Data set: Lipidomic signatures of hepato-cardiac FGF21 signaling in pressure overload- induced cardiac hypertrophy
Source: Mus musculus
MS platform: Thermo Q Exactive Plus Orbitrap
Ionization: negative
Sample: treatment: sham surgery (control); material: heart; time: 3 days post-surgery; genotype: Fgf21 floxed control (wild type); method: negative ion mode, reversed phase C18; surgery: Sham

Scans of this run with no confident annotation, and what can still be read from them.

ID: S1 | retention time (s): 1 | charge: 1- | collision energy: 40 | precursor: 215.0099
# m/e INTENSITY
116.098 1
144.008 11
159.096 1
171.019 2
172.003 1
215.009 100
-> Best ion formula, uncertain: C10H3N2O4-. A better scan would help confirm this.

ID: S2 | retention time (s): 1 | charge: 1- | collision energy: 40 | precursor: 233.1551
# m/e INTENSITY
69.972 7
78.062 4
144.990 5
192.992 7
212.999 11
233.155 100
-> Best ion formula, uncertain: C15H21O2-. A better scan would help confirm this.

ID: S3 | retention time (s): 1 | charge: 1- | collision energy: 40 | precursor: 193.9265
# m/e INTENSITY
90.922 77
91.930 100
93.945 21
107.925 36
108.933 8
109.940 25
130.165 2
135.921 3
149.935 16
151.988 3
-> Likely inorganic or metal-containing ion.
